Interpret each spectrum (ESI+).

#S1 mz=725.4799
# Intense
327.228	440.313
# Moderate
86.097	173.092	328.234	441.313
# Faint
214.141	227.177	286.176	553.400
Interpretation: Fragments with one fitting formula: 173.092 C7H13N2O3+, 86.097 C5H12N+. RT 5.8 min.

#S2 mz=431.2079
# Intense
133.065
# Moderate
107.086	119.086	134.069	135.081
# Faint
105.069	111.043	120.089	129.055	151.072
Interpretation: Formula candidates: C25H27N4O3+ (score 0.43, explains 84%). Fragments with one fitting formula: 135.081 C9H11O+, 119.086 C9H11+, 107.086 C8H11+. RT 6.3 min.

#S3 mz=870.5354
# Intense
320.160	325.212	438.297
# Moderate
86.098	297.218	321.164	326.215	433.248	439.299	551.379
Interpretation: Tentative composition C45H72N7O10+. Estimated probability 0.64. RT 6.8 min.

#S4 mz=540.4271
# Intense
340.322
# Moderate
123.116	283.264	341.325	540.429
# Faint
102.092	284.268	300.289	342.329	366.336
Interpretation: Ion C31H58NO6+, likely [M+H]+ of C31H57NO6; structure open. Estimated probability 0.81. RT 7.9 min.
Candidates for C31H57NO6 [M+H]+, with the chance of each: CCCCCCCCCCCCCCCC(=O)OCCN1C(C)(C)CC(OC(=O)CCC(=O)O)CC1(C)C (in silico): 0.23; something else: 0.77

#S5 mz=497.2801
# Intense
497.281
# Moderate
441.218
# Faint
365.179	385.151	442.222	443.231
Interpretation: Tentative composition C32H37N2O3+. A better scan would help confirm this. Estimated probability 0.75. RT 8.2 min.

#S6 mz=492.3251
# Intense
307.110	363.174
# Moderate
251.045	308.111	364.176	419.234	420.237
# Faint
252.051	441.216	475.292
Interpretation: [M+NH4]+ of C28H43O4P; best candidate, uncertain: bis(2,4-ditert-butylphenyl) hydrogen phosphate, CC(C)(C)c1ccc(OP(=O)(O)Oc2ccc(C(C)(C)C)cc2C(C)(C)C)c(C(C)(C)C)c1. Estimated probability 0.64. RT 8.2 min.
Candidates for C28H43O4P [M+NH4]+, with the chance of each: bis(2,4-ditert-butylphenyl) hydrogen phosphate, CC(C)(C)c1ccc(OP(=O)(O)Oc2ccc(C(C)(C)C)cc2C(C)(C)C)c(C(C)(C)C)c1: 0.64; bis(2,6-ditert-butylphenyl) hydrogen phosphate, CC(C)(C)c1cccc(C(C)(C)C)c1OP(=O)(O)Oc1c(C(C)(C)C)cccc1C(C)(C)C: 0.04; bis(3,5-ditert-butylphenyl) hydrogen phosphate, CC(C)(C)c1cc(OP(=O)(O)Oc2cc(C(C)(C)C)cc(C(C)(C)C)c2)cc(C(C)(C)C)c1: 0.03; something else: 0.29

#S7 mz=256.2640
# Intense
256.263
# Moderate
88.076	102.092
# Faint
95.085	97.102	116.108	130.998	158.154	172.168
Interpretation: Likely Palmitamide, CCCCCCCCCCCCCCCC(N)=O or a close isomer (C16H33NO, [M+H]+). Estimated probability 0.74. RT 8.3 min.
Candidates for C16H33NO [M+H]+, with the chance of each: Palmitamide, CCCCCCCCCCCCCCCC(N)=O: 0.74; something else: 0.26

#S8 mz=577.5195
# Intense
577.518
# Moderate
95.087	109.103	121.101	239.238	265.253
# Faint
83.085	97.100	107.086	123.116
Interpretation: Fragments with one fitting formula: 121.101 C9H13+, 107.086 C8H11+. RT 8.4 min.

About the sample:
Source given for the study: food fermentation metagenome
Instrument: maXis
Preparation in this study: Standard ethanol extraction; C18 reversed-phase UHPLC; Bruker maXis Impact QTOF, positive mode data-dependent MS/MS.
Material: Coffee, iced, unsweetened, Starbucks
Method: C18 UHPLC, positive mode, maXis Impact
Extract: ethanol
Beverage type: coffee
Project: GFOP - Food - Beverage - plate28 beverage
Repository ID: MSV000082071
